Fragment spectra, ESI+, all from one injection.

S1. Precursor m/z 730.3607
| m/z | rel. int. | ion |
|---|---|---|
| 229.1553 | 100 | C11H21N2O3+ |
| 730.3599 | 69 | C35H52N7O8S+ (precursor) |
| 244.1662 | 64 | C11H22N3O3+ |
| 70.0651 | 59 | C4H8N+ |
| 217.1339 | 50 | C13H17N2O+ |
| 530.2982 | 46 |  |
| 155.0817 | 31 | C7H11N2O2+ |
| 245.1285 | 30 | C14H17N2O2+ |
| 127.0870 | 19 | C6H11N2O+ |
| 531.3005 | 17 |  |
| 620.2729 | 15 | C29H42N5O8S+ |
| 230.1581 | 14 |  |
| 120.0810 | 13 | C8H10N+ |
| 337.2248 | 13 |  |
| 183.1489 | 12 |  |
| 147.1133 | 11 | C6H15N2O2+ |
| 728.4021 | 10 |  |
| 340.1321 | 9 |  |
| 360.1921 | 8 |  |
| 230.1145 | 8 |  |
| 226.1566 | 8 |  |
| 245.1671 | 7 |  |
| 252.1349 | 7 | C12H18N3O3+ |
| 342.1831 | 6 |  |
| 627.3508 | 6 |  |
| 169.1339 | 6 | C9H17N2O+ |
| 218.1364 | 6 |  |
| 129.1027 | 6 | C6H13N2O+ |
Annotation?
Ion C35H52N7O8S+, likely [M+H]+ of C35H51N7O8S; structure open. (p = 0.86). Eluted at 4.8 min.

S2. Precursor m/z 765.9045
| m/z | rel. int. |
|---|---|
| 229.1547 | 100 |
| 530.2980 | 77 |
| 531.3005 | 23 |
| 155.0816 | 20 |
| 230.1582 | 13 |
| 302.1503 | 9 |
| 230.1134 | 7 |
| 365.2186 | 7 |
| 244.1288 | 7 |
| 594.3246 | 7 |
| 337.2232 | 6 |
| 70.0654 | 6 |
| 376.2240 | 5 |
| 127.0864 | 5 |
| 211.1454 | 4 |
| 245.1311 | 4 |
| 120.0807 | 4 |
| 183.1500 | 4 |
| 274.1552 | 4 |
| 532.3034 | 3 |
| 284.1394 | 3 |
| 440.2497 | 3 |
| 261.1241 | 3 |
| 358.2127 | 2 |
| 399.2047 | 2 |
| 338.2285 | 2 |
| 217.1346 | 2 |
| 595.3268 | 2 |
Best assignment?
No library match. Formula: undetermined. By mass alone: 155.0816 C7H11N2O2+, 70.0654 C4H8N+. Eluted at 4.8 min.

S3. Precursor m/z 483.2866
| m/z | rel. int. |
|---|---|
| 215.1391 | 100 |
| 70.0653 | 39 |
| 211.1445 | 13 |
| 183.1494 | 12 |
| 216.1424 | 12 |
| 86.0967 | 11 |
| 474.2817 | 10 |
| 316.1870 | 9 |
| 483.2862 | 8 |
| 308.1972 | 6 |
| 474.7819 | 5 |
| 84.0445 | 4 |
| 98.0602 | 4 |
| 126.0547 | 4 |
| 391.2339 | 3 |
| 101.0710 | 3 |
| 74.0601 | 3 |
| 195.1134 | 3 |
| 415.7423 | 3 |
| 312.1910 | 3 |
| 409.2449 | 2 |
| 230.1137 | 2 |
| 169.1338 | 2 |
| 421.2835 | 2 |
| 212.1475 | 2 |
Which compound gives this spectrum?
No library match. Formula: undetermined. By mass alone: 86.0967 C5H12N+, 70.0653 C4H8N+. Eluted at 4.8 min.

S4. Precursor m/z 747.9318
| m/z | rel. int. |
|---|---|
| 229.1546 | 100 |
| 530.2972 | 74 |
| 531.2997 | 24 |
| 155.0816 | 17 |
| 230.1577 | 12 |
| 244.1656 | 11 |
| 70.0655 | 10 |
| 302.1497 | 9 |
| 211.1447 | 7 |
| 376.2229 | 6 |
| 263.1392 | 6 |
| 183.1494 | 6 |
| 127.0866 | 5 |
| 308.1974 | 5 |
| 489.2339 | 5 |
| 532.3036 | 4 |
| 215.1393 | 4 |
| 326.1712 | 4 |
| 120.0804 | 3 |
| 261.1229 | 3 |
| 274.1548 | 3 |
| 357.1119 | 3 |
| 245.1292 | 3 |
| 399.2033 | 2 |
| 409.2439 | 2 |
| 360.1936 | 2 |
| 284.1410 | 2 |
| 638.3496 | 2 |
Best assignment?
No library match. Formula: undetermined. By mass alone: 155.0816 C7H11N2O2+, 70.0655 C4H8N+. Eluted at 4.7 min.

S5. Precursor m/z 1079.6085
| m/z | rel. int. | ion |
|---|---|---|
| 1079.6085 | 100 | C49H83N12O15+ (precursor) |
| 852.4821 | 25 |  |
| 308.1972 | 17 | C16H26N3O3+ |
| 638.3513 | 12 |  |
| 853.4836 | 11 |  |
| 229.1542 | 10 | C11H21N2O3+ |
| 228.1348 | 8 | C10H18N3O3+ |
| 409.2451 | 7 |  |
| 215.1395 | 7 | C10H19N2O3+ |
| 325.1875 | 6 |  |
| 530.2980 | 6 |  |
| 639.3529 | 5 |  |
| 537.3049 | 5 |  |
| 552.2806 | 5 |  |
| 200.1408 | 5 |  |
| 865.4778 | 5 |  |
| 620.3415 | 3 |  |
| 391.2347 | 3 |  |
| 309.2003 | 3 |  |
| 854.4863 | 3 |  |
| 834.4737 | 3 |  |
| 316.1873 | 2 |  |
| 636.3718 | 2 |  |
| 531.2994 | 2 |  |
| 866.4780 | 2 |  |
| 280.2023 | 2 | C15H26N3O2+ |
| 410.2484 | 2 |  |
| 331.1617 | 2 |  |
Which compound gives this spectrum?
Tentatively CCC(C)C(NC(=O)C(N)CC(N)=O)C(=O)N1CCCC1C(=O)N1CCCC1C(=O)NC(CC(C)C)C(=O)NC(C(=O)NC(CCC(N)=O)C(=O)NC(C(=O)N1CCCC1C(=O)NC(C(=O)O)C(C)C)C(C)O)C(C)O or a related isomer (C49H82N12O15, [M+H]+). Likely class: Polypeptides. (p = 0.50). Eluted at 4.8 min.
Possible structures for C49H82N12O15 [M+H]+ (probability): CCC(C)C(NC(=O)C(N)CC(N)=O)C(=O)N1CCCC1C(=O)N1CCCC1C(=O)NC(CC(C)C)C(=O)NC(C(=O)NC(CCC(N)=O)C(=O)NC(C(=O)N1CCCC1C(=O)NC(C(=O)O)C(C)C)C(C)O)C(C)O, p=0.23 | other, p=0.77

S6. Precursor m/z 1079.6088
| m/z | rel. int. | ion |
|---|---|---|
| 1079.6088 | 100 | C49H83N12O15+ (precursor) |
| 852.4827 | 26 |  |
| 308.1973 | 14 | C16H26N3O3+ |
| 638.3514 | 12 |  |
| 853.4851 | 11 |  |
| 228.1347 | 8 | C10H18N3O3+ |
| 409.2448 | 8 |  |
| 229.1543 | 7 | C11H21N2O3+ |
| 325.1885 | 6 |  |
| 215.1387 | 5 | C10H19N2O3+ |
| 537.3033 | 5 |  |
| 865.4788 | 5 |  |
| 200.1393 | 5 | C9H18N3O2+ |
| 639.3533 | 4 |  |
| 530.2957 | 4 |  |
| 391.2334 | 3 |  |
| 620.3401 | 3 |  |
| 552.2798 | 3 |  |
| 636.3731 | 3 |  |
| 316.1862 | 3 | C14H26N3O5+ |
| 854.4883 | 2 |  |
| 309.2012 | 2 |  |
| 410.2471 | 2 |  |
| 866.4842 | 2 |  |
| 621.3433 | 2 |  |
| 834.4710 | 2 |  |
| 280.2024 | 2 | C15H26N3O2+ |
| 331.1623 | 2 |  |
Which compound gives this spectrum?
Tentatively CCC(C)C(NC(=O)C(N)CC(N)=O)C(=O)N1CCCC1C(=O)N1CCCC1C(=O)NC(CC(C)C)C(=O)NC(C(=O)NC(CCC(N)=O)C(=O)NC(C(=O)N1CCCC1C(=O)NC(C(=O)O)C(C)C)C(C)O)C(C)O or a related isomer (C49H82N12O15, [M+H]+). Likely class: Polypeptides. (p = 0.51). Eluted at 4.8 min.
Possible structures for C49H82N12O15 [M+H]+ (probability): CCC(C)C(NC(=O)C(N)CC(N)=O)C(=O)N1CCCC1C(=O)N1CCCC1C(=O)NC(CC(C)C)C(=O)NC(C(=O)NC(CCC(N)=O)C(=O)NC(C(=O)N1CCCC1C(=O)NC(C(=O)O)C(C)C)C(C)O)C(C)O, p=0.23 | other, p=0.77

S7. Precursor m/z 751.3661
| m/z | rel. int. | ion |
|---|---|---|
| 751.3660 | 100 | C38H51N6O10+ (precursor) |
| 229.1549 | 53 | C11H21N2O3+ |
| 263.1394 | 43 | C14H19N2O3+ |
| 70.0652 | 38 | C4H8N+ |
| 261.1238 | 37 | C14H17N2O3+ |
| 326.1710 | 28 | C15H24N3O5+ |
| 530.2968 | 26 |  |
| 197.1287 | 24 | C10H17N2O2+ |
| 233.1295 | 24 | C13H17N2O2+ |
| 169.1340 | 21 | C9H17N2O+ |
| 136.0759 | 20 | C8H10NO+ |
| 531.3004 | 19 |  |
| 155.0817 | 16 | C7H11N2O2+ |
| 166.0866 | 14 | C9H12NO2+ |
| 230.1583 | 13 |  |
| 489.2346 | 12 | C24H33N4O7+ |
| 209.0917 | 11 | C10H13N2O3+ |
| 127.0871 | 10 | C6H11N2O+ |
| 360.1923 | 10 | C19H26N3O4+ |
| 183.1492 | 8 |  |
| 72.0809 | 8 | C4H10N+ |
| 181.0977 | 7 | C9H13N2O2+ |
| 120.0808 | 7 | C8H10N+ |
| 342.1800 | 7 |  |
| 211.1454 | 7 | C11H19N2O2+ |
| 264.1432 | 7 |  |
| 327.1737 | 6 |  |
| 226.1185 | 6 | C10H16N3O3+ |
Annotation?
Tentatively CC(C)C(NC(=O)C1CCCN1C(=O)C(N)Cc1ccc(O)cc1)C(=O)NC(CCC(=O)O)C(=O)N1CCCC1C(=O)NC(Cc1ccccc1)C(=O)O or a related isomer (C38H50N6O10, [M+H]+). (p = 0.51). Eluted at 4.7 min.
Possible structures for C38H50N6O10 [M+H]+ (probability): CC(C)C(NC(=O)C1CCCN1C(=O)C(N)Cc1ccc(O)cc1)C(=O)NC(CCC(=O)O)C(=O)N1CCCC1C(=O)NC(Cc1ccccc1)C(=O)O, p=0.51 | CC(C)C(NC(=O)C(N)Cc1ccc(O)cc1)C(=O)N1CCCC1C(=O)NC(CCC(=O)O)C(=O)N1CCCC1C(=O)NC(Cc1ccccc1)C(=O)O, p=0.04 | other, p=0.45

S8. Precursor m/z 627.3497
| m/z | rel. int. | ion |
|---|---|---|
| 627.3498 | 100 | C32H47N6O7+ (precursor) |
| 229.1546 | 82 | C11H21N2O3+ |
| 383.2288 | 37 | C18H31N4O5+ |
| 155.0815 | 34 | C7H11N2O2+ |
| 286.1761 | 33 | C13H24N3O4+ |
| 217.1335 | 25 | C13H17N2O+ |
| 70.0652 | 24 | C4H8N+ |
| 245.1284 | 11 | C14H17N2O2+ |
| 127.0867 | 10 | C6H11N2O+ |
| 230.1575 | 9 |  |
| 384.2320 | 6 |  |
| 287.1795 | 5 |  |
| 120.0809 | 5 | C8H10N+ |
| 252.1344 | 4 | C12H18N3O3+ |
| 183.1493 | 4 |  |
| 270.1451 | 4 | C12H20N3O4+ |
| 218.1364 | 4 |  |
| 337.2240 | 3 |  |
| 156.0847 | 3 |  |
| 240.1702 | 3 |  |
| 269.1499 | 2 |  |
| 268.1657 | 2 |  |
What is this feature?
[M+H]+ of C32H46N6O7; probably Isoleucine, L-prolyl-phenylalanyl-prolylglycyl-prolyl-, CCC(C)C(NC(=O)C1CCCN1C(=O)CNC(=O)C1CCCN1C(=O)C(Cc1ccccc1)NC(=O)C1CCCN1)C(=O)O or a near isomer. Likely class: Polypeptides. (p = 0.71). Eluted at 4.8 min.
Possible structures for C32H46N6O7 [M+H]+ (probability): Isoleucine, L-prolyl-phenylalanyl-prolylglycyl-prolyl-, CCC(C)C(NC(=O)C1CCCN1C(=O)CNC(=O)C1CCCN1C(=O)C(Cc1ccccc1)NC(=O)C1CCCN1)C(=O)O, p=0.71 | CC(C)CC(NC(=O)C1CCCN1C(=O)CNC(=O)C1CCCN1C(=O)C(Cc1ccccc1)NC(=O)C1CCCN1)C(=O)O (in silico), p=0.03 | other, p=0.26

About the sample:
Source: Burkholderia
Acquired on: impact
This injection: medium: LB; treatment: untreated control
Project: Burkholderia trimethoprim LB
Tags: Burkholderia, Trimethoprim
MassIVE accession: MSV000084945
